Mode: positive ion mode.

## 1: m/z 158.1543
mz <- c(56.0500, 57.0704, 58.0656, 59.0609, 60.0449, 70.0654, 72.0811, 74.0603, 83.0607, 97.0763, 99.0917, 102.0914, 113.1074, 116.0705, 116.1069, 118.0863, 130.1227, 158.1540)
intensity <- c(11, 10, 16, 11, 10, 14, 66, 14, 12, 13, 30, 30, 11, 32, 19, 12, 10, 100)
ann <- c("C3H6N+", "C4H9+", "C3H8N+", NA, "C2H6NO+", "C4H8N+", "C4H10N+", "C3H8NO+", NA, NA, NA, "C5H12NO+", NA, NA, "C6H14NO+", NA, "C7H16NO+", "precursor")
Assignment: Ion C9H20NO+, likely [M+H]+ of C9H19NO; structure open. Confidence 0.74. Eluted at 0.0 min.

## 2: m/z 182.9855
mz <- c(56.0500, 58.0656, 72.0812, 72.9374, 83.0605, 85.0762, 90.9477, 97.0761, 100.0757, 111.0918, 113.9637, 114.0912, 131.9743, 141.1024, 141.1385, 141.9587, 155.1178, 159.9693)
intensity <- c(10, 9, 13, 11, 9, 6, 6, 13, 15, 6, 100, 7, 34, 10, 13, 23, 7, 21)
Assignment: Likely inorganic or metal-containing ion. This scan alone may not settle the call. Confidence 0.78. Eluted at 0.1 min.

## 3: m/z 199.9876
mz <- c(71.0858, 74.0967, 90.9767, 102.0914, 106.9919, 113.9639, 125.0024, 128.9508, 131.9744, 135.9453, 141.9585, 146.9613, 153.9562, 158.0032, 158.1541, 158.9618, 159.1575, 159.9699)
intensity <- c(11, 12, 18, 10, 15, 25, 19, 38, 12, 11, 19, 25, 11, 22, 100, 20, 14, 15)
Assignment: Likely inorganic or metal-containing ion. This scan alone may not settle the call. Confidence 0.78. Eluted at 0.1 min.

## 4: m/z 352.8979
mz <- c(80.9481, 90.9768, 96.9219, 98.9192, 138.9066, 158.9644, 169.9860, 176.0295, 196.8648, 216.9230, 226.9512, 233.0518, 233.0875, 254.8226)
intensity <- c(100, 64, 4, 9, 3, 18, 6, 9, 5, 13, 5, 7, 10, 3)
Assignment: Likely inorganic or metal-containing ion. Confidence 0.80. Eluted at 0.3 min.

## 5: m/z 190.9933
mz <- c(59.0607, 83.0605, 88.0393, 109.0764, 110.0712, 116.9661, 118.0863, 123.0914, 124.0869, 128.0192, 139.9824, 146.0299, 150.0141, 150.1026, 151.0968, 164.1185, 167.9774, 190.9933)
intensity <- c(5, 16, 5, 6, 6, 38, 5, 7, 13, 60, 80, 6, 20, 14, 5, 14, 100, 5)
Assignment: Likely inorganic or metal-containing ion. Confidence 0.80. Eluted at 0.2 min.

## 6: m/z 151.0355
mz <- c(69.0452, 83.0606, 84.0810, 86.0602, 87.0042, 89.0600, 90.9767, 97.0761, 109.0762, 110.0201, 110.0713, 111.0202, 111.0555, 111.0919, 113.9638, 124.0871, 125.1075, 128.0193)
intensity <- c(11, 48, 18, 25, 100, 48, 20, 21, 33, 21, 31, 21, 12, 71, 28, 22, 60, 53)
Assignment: Reads as magnesium adduct ion (MgC5H7N2O2+). This scan alone may not settle the call. Confidence 0.74. Eluted at 0.2 min.

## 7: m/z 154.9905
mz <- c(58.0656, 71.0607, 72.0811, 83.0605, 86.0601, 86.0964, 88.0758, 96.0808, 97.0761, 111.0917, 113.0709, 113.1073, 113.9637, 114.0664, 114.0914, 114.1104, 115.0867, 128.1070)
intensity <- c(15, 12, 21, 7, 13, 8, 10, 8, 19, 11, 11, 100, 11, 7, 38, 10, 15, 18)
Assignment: Reads as iron adduct ion (FeC4H7N2O+). This scan alone may not settle the call. Confidence 0.90. Eluted at 0.1 min.

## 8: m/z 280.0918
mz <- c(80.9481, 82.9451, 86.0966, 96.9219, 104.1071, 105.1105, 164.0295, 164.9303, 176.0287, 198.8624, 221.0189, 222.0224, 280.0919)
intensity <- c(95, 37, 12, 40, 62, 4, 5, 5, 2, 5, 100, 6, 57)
ann <- c(NA, NA, "C5H12N+", NA, "C5H14NO+", NA, NA, NA, NA, NA, "C5H11NaO6P+", NA, "precursor")
Assignment: Tentatively Glycero-3-phosphocholine, C[N+](C)(C)CCOP(=O)([O-])OCC(O)CO (C8H20NO6P, [M+Na]+). Class: Glycerophospholipids. Confidence 0.69. Eluted at 0.3 min.
Ranked candidates for C8H20NO6P [M+Na]+: Glycero-3-phosphocholine, C[N+](C)(C)CCOP(=O)([O-])OCC(O)CO: 0.69; beta-glycerylphosphocholine, C[N+](C)(C)CCOP(=O)([O-])OC(CO)CO: 0.06; none of these: 0.25

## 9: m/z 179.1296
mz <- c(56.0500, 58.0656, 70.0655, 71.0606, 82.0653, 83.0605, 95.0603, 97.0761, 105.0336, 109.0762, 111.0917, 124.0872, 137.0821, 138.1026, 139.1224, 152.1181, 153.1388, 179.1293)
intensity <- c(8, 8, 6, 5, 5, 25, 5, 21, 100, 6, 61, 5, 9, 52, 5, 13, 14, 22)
ann <- c("C3H6N+", "C3H8N+", "C4H8N+", "C3H7N2+", "C5H8N+", "C4H7N2+", "C5H7N2+", "C5H9N2+", NA, "C6H9N2+", "C6H11N2+", "C6H10N3+", "C6H9N4+", "C7H12N3+", "C8H15N2+", "C8H14N3+", NA, "precursor")
Assignment: Tentative composition C9H15N4+. The call may need more than this one scan. Confidence 0.82. Eluted at 0.1 min.

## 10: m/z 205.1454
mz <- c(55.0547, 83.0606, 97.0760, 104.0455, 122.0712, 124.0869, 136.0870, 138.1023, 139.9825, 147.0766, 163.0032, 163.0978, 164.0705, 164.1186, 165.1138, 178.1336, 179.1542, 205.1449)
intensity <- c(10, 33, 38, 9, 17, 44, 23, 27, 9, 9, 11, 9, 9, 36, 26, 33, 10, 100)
ann <- c("C4H7+", "C4H7N2+", "C5H9N2+", NA, "C6H8N3+", "C6H10N3+", "C7H10N3+", "C7H12N3+", NA, NA, NA, "C8H11N4+", NA, "C9H14N3+", "C8H13N4+", "C10H16N3+", NA, "precursor")
Assignment: Tentative composition C11H17N4+. Confidence 0.81. Eluted at 0.1 min.

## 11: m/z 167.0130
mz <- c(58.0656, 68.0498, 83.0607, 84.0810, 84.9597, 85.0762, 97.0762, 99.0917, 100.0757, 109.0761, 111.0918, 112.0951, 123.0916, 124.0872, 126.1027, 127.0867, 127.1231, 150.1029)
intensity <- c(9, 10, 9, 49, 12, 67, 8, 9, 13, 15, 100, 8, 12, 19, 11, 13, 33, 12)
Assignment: Reads as calcium adduct ion (CaC5H7N2O2+). This scan alone may not settle the call. Confidence 0.87. Eluted at 0.2 min.

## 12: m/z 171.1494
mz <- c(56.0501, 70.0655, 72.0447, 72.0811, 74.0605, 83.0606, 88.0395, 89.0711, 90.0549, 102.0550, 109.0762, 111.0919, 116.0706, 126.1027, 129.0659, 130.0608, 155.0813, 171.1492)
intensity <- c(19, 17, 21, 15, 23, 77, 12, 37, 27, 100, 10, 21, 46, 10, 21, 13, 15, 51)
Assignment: Ion formula C9H19N2O+; adduct and structure open. This scan alone may not settle the call. Eluted at 0.1 min.

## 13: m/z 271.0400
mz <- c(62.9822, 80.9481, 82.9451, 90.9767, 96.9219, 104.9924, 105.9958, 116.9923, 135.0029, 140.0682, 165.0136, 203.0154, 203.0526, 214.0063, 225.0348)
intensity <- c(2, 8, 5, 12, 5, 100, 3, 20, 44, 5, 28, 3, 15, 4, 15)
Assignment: Precursor loses CH2O2 to 225.0348, C6H12O6 to 90.9767. Candidate ion formulas, none certain: C8H16O6PS+, score 0.08. Eluted at 0.3 min.

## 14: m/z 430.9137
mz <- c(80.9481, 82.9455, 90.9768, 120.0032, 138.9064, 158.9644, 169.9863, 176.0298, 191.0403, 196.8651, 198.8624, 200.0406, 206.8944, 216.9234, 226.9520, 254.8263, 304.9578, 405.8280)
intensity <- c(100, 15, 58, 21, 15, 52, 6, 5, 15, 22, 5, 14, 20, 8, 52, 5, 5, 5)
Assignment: Likely inorganic or metal-containing ion. Confidence 0.80. Eluted at 0.3 min.

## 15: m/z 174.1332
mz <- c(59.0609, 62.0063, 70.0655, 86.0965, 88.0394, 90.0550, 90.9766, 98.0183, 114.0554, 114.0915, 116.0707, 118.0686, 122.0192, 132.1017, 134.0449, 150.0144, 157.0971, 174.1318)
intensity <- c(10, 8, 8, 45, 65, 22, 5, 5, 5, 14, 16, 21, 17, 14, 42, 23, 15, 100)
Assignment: Small ions: 70.0655 C4H8N+. Eluted at 0.1 min.

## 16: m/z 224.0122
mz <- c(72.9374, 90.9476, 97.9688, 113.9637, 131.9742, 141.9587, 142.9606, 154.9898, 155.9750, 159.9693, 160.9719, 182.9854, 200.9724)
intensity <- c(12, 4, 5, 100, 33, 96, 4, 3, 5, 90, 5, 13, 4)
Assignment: Likely inorganic or metal-containing ion. Confidence 0.80. Eluted at 0.1 min.

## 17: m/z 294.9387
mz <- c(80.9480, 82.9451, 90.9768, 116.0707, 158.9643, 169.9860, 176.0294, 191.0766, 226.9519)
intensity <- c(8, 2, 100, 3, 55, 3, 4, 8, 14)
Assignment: Likely inorganic or metal-containing ion. Confidence 0.80. Eluted at 0.2 min.

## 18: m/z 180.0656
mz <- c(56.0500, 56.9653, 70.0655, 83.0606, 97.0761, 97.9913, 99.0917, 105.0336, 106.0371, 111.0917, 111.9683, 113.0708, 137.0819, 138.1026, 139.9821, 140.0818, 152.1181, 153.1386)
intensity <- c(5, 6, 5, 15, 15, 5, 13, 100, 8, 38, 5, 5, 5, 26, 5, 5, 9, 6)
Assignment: Ion formula C9H10NO3+; adduct and structure open. Eluted at 0.1 min.

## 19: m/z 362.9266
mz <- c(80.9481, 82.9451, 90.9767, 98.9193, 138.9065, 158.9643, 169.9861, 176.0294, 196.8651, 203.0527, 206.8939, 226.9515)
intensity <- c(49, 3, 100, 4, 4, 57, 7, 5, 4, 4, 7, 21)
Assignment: Likely inorganic or metal-containing ion. Confidence 0.80. Eluted at 0.2 min.

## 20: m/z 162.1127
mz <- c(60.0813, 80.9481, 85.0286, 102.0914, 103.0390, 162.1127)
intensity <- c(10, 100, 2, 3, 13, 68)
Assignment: Ion formula C7H16NO3+; adduct and structure open. Some main peaks are unassigned, so the spectrum may be mixed. Eluted at 0.3 min.

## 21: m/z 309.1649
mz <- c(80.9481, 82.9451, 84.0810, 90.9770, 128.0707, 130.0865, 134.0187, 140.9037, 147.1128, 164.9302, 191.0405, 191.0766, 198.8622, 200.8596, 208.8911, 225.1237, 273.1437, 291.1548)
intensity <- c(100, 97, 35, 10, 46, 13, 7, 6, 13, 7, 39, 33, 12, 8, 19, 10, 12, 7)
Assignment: Precursor loses 2 H2O to 273.1437, C6H10O5 to 147.1128. Small ions: 147.1128 C6H15N2O2+, 130.0865 C6H12NO2+, 128.0707 C6H10NO2+, 84.0810 C5H10N+. Often a marker: 84.0810 (lysine or pipecolate immonium); isomers are possible. Eluted at 0.3 min.

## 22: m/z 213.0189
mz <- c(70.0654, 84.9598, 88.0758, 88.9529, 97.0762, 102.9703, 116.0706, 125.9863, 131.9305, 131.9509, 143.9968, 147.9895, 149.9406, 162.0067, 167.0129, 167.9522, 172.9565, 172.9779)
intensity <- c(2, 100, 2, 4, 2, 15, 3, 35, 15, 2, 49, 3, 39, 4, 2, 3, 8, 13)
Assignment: Likely inorganic or metal-containing ion. Confidence 0.80. Eluted at 0.1 min.

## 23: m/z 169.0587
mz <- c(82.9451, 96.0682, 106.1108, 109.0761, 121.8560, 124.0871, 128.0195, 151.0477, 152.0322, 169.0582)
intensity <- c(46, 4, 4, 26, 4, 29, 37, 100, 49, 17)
ann <- c(NA, NA, NA, NA, NA, NA, NA, "C5H8N2NaO2+", "C5H7NNaO3+", "precursor")
Assignment: [M+Na]+ of C5H10N2O3, probably Glutamine, NC(=O)CCC(N)C(=O)O. Class: Carboxylic acids and derivatives. Confidence 0.72. Eluted at 0.3 min.
Ranked candidates for C5H10N2O3 [M+Na]+: Glutamine, NC(=O)CCC(N)C(=O)O: 0.72; Isoglutamine, NC(=O)C(N)CCC(=O)O: 0.04; none of these: 0.24

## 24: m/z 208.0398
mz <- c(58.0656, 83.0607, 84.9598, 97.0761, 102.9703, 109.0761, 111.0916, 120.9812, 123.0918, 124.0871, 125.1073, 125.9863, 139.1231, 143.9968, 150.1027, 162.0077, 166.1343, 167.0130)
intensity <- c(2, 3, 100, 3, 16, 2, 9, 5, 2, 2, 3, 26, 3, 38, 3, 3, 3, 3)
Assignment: Reads as calcium adduct ion (CaC7H10N3O2+). Confidence 0.60. Eluted at 0.1 min.

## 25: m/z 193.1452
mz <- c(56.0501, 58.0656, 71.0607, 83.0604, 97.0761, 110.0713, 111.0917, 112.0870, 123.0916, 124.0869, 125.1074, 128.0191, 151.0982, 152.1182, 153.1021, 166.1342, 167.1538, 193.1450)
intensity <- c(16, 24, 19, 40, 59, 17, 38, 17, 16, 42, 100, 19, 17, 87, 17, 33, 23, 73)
ann <- c("C3H6N+", "C3H8N+", "C3H7N2+", "C4H7N2+", "C5H9N2+", "C5H8N3+", "C6H11N2+", "C5H10N3+", "C7H11N2+", "C6H10N3+", "C7H13N2+", NA, "C7H11N4+", "C8H14N3+", NA, "C9H16N3+", NA, "precursor")
Assignment: Tentative composition C10H17N4+. Another ion of the same compound would help confirm this. Confidence 0.83. Eluted at 0.1 min.

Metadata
Species: Rattus norvegicus
MS platform: Q Exactive
Preparation in this study: Thermo Q Exactive, C18 reversed-phase UHPLC, positive polarity LC-MS/MS, 5 uL injection.
Material: plasma
Method: C18 RP-UHPLC, Q Exactive, positive mode
MassIVE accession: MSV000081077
